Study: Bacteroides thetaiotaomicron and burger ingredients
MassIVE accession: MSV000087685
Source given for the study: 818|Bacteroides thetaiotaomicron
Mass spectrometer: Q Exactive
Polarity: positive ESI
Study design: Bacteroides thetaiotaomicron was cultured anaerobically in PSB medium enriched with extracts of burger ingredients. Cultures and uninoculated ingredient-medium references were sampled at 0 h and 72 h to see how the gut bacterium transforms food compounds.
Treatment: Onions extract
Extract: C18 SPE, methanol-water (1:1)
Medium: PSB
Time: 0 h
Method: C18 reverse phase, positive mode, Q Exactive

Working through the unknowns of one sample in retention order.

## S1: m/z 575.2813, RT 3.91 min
strong (>30%): 70.066 [C4H8N+]
medium (5-30%): 72.081 [C4H10N+] 86.097 [C5H12N+] 110.071 [C5H8N3+] 120.081 [C8H10N+] 217.134 [C13H17N2O+] 226.119 [C10H16N3O3+] 245.128 [C14H17N2O2+] 331.163
weak (<5%): 115.086 [C5H11N2O+] 428.215 [C18H30N5O7+ (C9H9NO lost)]
What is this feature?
Likely NC(=O)CCC(NC(=O)C1CCCN1C(=O)C1CCCN1C(=O)C(N)Cc1ccccc1)C(=O)NC(CO)C(=O)O or a close isomer (C27H38N6O8, [M+H]+). Confidence 0.72.
Candidates for C27H38N6O8 [M+H]+, with the chance of each: NC(=O)CCC(NC(=O)C1CCCN1C(=O)C1CCCN1C(=O)C(N)Cc1ccccc1)C(=O)NC(CO)C(=O)O 0.72; not listed 0.28

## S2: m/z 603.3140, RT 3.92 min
strong (>30%): 70.065 [C4H8N+] 147.077 [C5H11N2O3+] 244.129 [C10H18N3O4+]
medium (5-30%): 72.081 [C4H10N+] 130.050 [C5H8NO3+] 136.076 [C8H10NO+] 169.134 [C9H17N2O+] 197.128 [C10H17N2O2+] 227.103 [C10H15N2O4+] 233.128 [C13H17N2O2+] 261.122 407.191
Annotation?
Likely CC(C)C(N)C(=O)N1CCCC1C(=O)NC(Cc1ccc(O)cc1)C(=O)N1CCCC1C(=O)NC(CCC(N)=O)C(=O)O or a close isomer (C29H42N6O8, [M+H]+). Confidence 0.79.
Candidates for C29H42N6O8 [M+H]+, with the chance of each: CC(C)C(N)C(=O)N1CCCC1C(=O)NC(Cc1ccc(O)cc1)C(=O)N1CCCC1C(=O)NC(CCC(N)=O)C(=O)O 0.79; not listed 0.21

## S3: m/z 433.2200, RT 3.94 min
strong (>30%): 70.065 [C4H8N+] 286.151 [C11H20N5O4+ (C9H9NO lost)] 433.220 [C20H29N6O5+ (precursor)]
medium (5-30%): 72.081 [C4H10N+] 84.045 [C4H6NO+] 86.097 [C5H12N+] 112.087 [C5H10N3+] 113.071 [C5H9N2O+] 115.087 [C5H11N2O+] 116.071 [C5H10NO2+] 120.081 [C8H10N+] 154.061 [C6H8N3O2+] 166.087 [C9H12NO2+] 181.097 [C9H13N2O2+] 209.092 [C10H13N2O3+] 240.146 [C10H18N5O2+ (C10H11NO3 lost)] 251.114 [C11H15N4O3+ (C9H14N2O2 lost)] 268.141 [C11H18N5O3+ (C9H11NO2 lost)]
weak (<5%): 208.108 [C10H14N3O2+] 226.119 [C10H16N3O3+] 269.125 [C11H17N4O4+ (C9H12N2O lost)]
Annotation?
Likely formula C20H28N6O5 ([M+H]+, ion C20H29N6O5+). Confidence 0.85.
Candidates, with the chance of each: N=C(N)NCCCC(NC(=O)C1CCC(=O)N1)C(=O)NC(Cc1ccccc1)C(=O)O as [M+H]+ (in silico) 0.16; Glu-Arg-Phe, NC(N)=NCCCC(NC(=O)C(N)CCC(=O)O)C(=O)NC(Cc1ccccc1)C(=O)O as [M+H-H2O]+ 0.05; not listed 0.79

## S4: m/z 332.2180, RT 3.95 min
strong (>30%): 72.081 [C4H10N+] 74.060 [C3H8NO+] 86.097 [C5H12N+] 128.107 [C7H14NO+] 173.129 [C8H17N2O2+ (C7H13NO3 lost)] 187.144 [C9H19N2O2+ (C6H11NO3 lost)] 201.123 [C9H17N2O3+ (C6H13NO2 lost)] 233.150 [C10H21N2O4+ (C5H9NO lost)]
medium (5-30%): 70.065 [C4H8N+] 132.102 [C6H14NO2+] 138.092 [C8H12NO+ (C7H18N2O4 lost)] 142.123 [C8H16NO+ (C7H14N2O4 lost)] 155.118 [C8H15N2O+ (C7H15NO4 lost)] 183.113 [C9H15N2O2+ (C6H15NO3 lost)] 197.128 [C10H17N2O2+ (C5H13NO3 lost)] 215.139 [C10H19N2O3+ (C5H11NO2 lost)] 219.134 [C9H19N2O4+ (C6H11NO lost)] 314.208 [C15H28N3O4+ (H2O lost)]
weak (<5%): 84.081 [C5H10N+] 111.092 [C6H11N2+] 152.107 [C9H14NO+ (C6H16N2O4 lost)] 243.135 [C11H19N2O4+ (C4H11NO lost)]
Annotation?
Likely formula C15H29N3O5 ([M+H]+, ion C15H30N3O5+). Class: Polypeptides. Confidence 1.00.
Candidates for C15H29N3O5 [M+H]+, with the chance of each: Leu-Thr-Val, CC(C)CC(N)C(=O)NC(C(=O)NC(C(=O)O)C(C)C)C(C)O 0.07; Val-Thr-Leu, CC(C)CC(NC(=O)C(NC(=O)C(N)C(C)C)C(C)O)C(=O)O 0.07; not listed 0.86

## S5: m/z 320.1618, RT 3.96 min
strong (>30%): 70.065 [C4H8N+] 86.097 [C5H12N+] 113.071 [C5H9N2O+] 116.071 [C5H10NO2+] 127.087 [C6H11N2O+ (C10H11NO3 lost)] 155.082 [C7H11N2O2+ (C9H11NO2 lost)]
medium (5-30%): 72.081 [C4H10N+] 104.053 120.081 [C8H10N+] 130.066 [C9H8N+ (C7H14N2O4 lost)] 132.102 [C6H14NO2+ (C10H8N2O2 lost)] 161.075 177.103 [C10H13N2O+ (C6H9NO3 lost)] 188.071 [C11H10NO2+ (C5H12N2O2 lost)] 189.069 [C15H9+ (CH13N3O4 lost)] 205.099 263.139 [C14H19N2O3+ (C2H3NO lost)] 320.158 [C16H22N3O4+ (precursor)]
weak (<5%): 56.050 [C3H6N+] 166.087 [C9H12NO2+ (C7H10N2O2 lost)]
What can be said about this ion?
Tentatively Gly-Phe-Pro, NCC(=O)NC(Cc1ccccc1)C(=O)N1CCCC1C(=O)O or a related isomer (C16H21N3O4, [M+H]+). Confidence 0.52.
Candidates for C16H21N3O4 [M+H]+, with the chance of each: Gly-Phe-Pro, NCC(=O)NC(Cc1ccccc1)C(=O)N1CCCC1C(=O)O 0.34; Gly-Pro-Phe, NCC(=O)N1CCCC1C(=O)NC(Cc1ccccc1)C(=O)O 0.15; not listed 0.51

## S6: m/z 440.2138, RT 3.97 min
strong (>30%): 70.065 [C4H8N+] 337.187 [C16H25N4O4+ (C3H5NO3 lost)]
medium (5-30%): 169.134 [C9H17N2O+] 173.092 [C7H13N2O3+] 266.114 [C12H16N3O4+ (C7H14N2O3 lost)] 272.160 [C12H22N3O4+ (C7H8N2O3 lost)]
weak (<5%): 86.097 [C5H12N+]
What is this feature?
Likely formula C19H29N5O7 ([M+H]+, ion C19H30N5O7+). Class: Polypeptides. This scan alone may not settle the call. Confidence 0.90.
Candidates for C19H29N5O7 [M+H]+, with the chance of each: CC(C)C(NC(=O)C1CCCN1C(=O)CNC(=O)C1CCC(=O)N1)C(=O)NCC(=O)O (in silico) 0.20; not listed 0.80

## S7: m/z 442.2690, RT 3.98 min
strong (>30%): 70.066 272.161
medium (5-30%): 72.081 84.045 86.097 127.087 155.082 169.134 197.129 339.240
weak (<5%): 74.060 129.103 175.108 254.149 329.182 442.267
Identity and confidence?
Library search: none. Formula: undetermined. Small ions: 169.134 C9H17N2O+, 155.082 C7H11N2O2+, 127.087 C6H11N2O+, 86.097 C5H12N+, 84.045 C4H6NO+, 72.081 C4H10N+, 70.066 C4H8N+.

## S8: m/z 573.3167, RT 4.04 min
strong (>30%): 70.066 [C4H8N+] 86.060 [C4H8NO+] 143.082 [C6H11N2O2+] 169.109 [C7H13N4O+] 171.076 [C7H11N2O3+] 286.104 [C11H16N3O6+] 417.198 573.317 [C27H41N8O6+ (precursor)]
medium (5-30%): 72.081 [C4H10N+] 84.045 [C4H6NO+] 86.097 [C5H12N+] 112.087 [C5H10N3+] 116.071 [C5H10NO2+] 120.081 [C8H10N+] 127.087 [C6H11N2O+] 140.082 [C6H10N3O+] 155.082 [C7H11N2O2+] 157.109 [C6H13N4O+] 197.104 [C8H13N4O2+] 201.124 [C9H17N2O3+] 217.134 [C13H17N2O+] 476.261 [C22H34N7O5+ (C5H7NO lost)]
Which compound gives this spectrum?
Tentatively NC(N)=NCCCC(N)C(=O)NCC(=O)N1CCCC1C(=O)NC(Cc1ccccc1)C(=O)N1CCCC1C(=O)O or a related isomer (C27H40N8O6, [M+H]+). Confidence 0.51.
Candidates for C27H40N8O6 [M+H]+, with the chance of each: NC(N)=NCCCC(N)C(=O)NCC(=O)N1CCCC1C(=O)NC(Cc1ccccc1)C(=O)N1CCCC1C(=O)O 0.42; not listed 0.58

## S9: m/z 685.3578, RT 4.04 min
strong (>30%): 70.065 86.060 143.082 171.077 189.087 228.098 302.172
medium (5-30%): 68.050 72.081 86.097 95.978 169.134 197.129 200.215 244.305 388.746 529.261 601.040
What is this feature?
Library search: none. Formula: undetermined. Small ions: 171.077 C7H11N2O3+, 169.134 C9H17N2O+, 143.082 C6H11N2O2+, 86.097 C5H12N+, 86.060 C4H8NO+, 72.081 C4H10N+, 70.065 C4H8N+, 68.050 C4H6N+.

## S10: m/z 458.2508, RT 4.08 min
strong (>30%): 70.065 [C4H8N+] 86.097 [C5H12N+] 169.109 [C7H13N4O+] 430.256 [C21H32N7O3+ (CO lost)] 458.251 [C22H32N7O4+ (precursor)]
medium (5-30%): 71.069 72.081 [C4H10N+] 84.045 [C4H6NO+] 84.081 [C5H10N+] 101.071 [C4H9N2O+] 112.087 [C5H10N3+] 120.081 [C8H10N+] 127.087 [C6H11N2O+] 129.102 [C6H13N2O+] 155.082 [C7H11N2O2+] 157.109 [C6H13N4O+] 185.165 [C10H21N2O+] 197.104 [C8H13N4O2+] 199.182 [C11H23N2O+] 213.160 [C11H21N2O2+] 215.140 [C10H19N2O3+] 216.143
Best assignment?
Likely formula C22H31N7O4 ([M+H]+, ion C22H32N7O4+). Confidence 0.74.
Candidates for C22H31N7O4 [M+H]+, with the chance of each: N=C(N)NCCCC1NC(=O)CNC(=O)C2CCCN2C(=O)C(Cc2ccccc2)NC1=O (in silico) 0.10; N=C(N)NCCCC1NC(=O)C(Cc2ccccc2)NC(=O)C2CCCN2C(=O)CNC1=O (in silico) 0.03; not listed 0.87

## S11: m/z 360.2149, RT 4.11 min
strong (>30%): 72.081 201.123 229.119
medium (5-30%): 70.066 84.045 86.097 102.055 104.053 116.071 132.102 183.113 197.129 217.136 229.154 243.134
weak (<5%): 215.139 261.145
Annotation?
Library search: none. Formula: undetermined. Small ions: 132.102 C6H14NO2+, 116.071 C5H10NO2+, 102.055 C4H8NO2+, 86.097 C5H12N+, 84.045 C4H6NO+, 72.081 C4H10N+, 70.066 C4H8N+.

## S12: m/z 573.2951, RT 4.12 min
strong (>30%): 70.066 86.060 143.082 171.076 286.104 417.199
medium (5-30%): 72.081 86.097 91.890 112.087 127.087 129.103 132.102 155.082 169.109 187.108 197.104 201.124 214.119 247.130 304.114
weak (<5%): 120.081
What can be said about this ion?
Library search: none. Formula: undetermined. Small ions: 171.076 C7H11N2O3+, 155.082 C7H11N2O2+, 143.082 C6H11N2O2+, 132.102 C6H14NO2+, 129.103 C6H13N2O+, 127.087 C6H11N2O+, 112.087 C5H10N3+, 86.097 C5H12N+, 86.060 C4H8NO+, 72.081 C4H10N+, 70.066 C4H8N+.

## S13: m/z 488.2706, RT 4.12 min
strong (>30%): 70.065 [C4H8N+] 86.097 [C5H12N+]
medium (5-30%): 72.081 [C4H10N+] 84.045 [C4H6NO+] 84.081 [C5H10N+] 120.080 [C8H10N+] 129.102 [C6H13N2O+] 130.050 [C5H8NO3+] 147.076 [C5H11N2O3+] 148.060 [C5H10NO4+] 183.113 [C9H15N2O2+] 200.140 [C9H18N3O2+] 201.124 [C9H17N2O3+] 211.108 [C10H15N2O3+] 217.134 [C13H17N2O+] 228.134 [C10H18N3O3+] 243.134 [C11H19N2O4+] 244.128 245.129 [C14H17N2O2+] 261.147 [C14H19N3O2+•]
weak (<5%): 101.071 [C4H9N2O+] 244.166 [C11H22N3O3+]
What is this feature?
Likely formula C21H37N5O8 ([M+H]+, ion C21H38N5O8+). This scan alone may not settle the call. Confidence 0.81.

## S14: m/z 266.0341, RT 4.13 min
strong (>30%): 113.042 [C6H9S+ (C3H7NO2S2 lost)]
medium (5-30%): 115.058 [C6H11S+ (C3H5NO2S2 lost)] 136.973 [C3H5O2S2+ (C6H11NS lost)] 145.014 [C6H9S2+ (C3H7NO2S lost)] 153.999 [C3H8NO2S2+ (C6H8S lost)] 232.046 [C9H14NO2S2+ (H2S lost)] 266.034 [C9H16NO2S3+ (precursor)]
weak (<5%): 73.029 [C3H5O2+ (C6H11NS3 lost)]
Annotation?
Best ion formula, uncertain: C9H16NO2S3+. Confidence 0.61.

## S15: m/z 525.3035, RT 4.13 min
strong (>30%): 70.065 [C4H8N+] 110.071 [C5H8N3+] 127.087 [C6H11N2O+] 155.082 [C7H11N2O2+] 215.139 [C10H19N2O3+]
medium (5-30%): 71.069 72.081 [C4H10N+] 84.081 [C5H10N+] 86.097 [C5H12N+] 169.133 [C9H17N2O+] 217.118 [C9H17N2O4+] 218.122 227.114 [C9H15N4O3+] 236.139 [C12H18N3O2+] 254.150 [C12H20N3O3+] 272.161 [C12H22N3O4+] 525.304 [C24H41N6O7+ (precursor)]
weak (<5%): 311.172 [C14H23N4O4+]
What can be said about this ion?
Best ion formula, uncertain: C24H41N6O7+. Confidence 0.72.
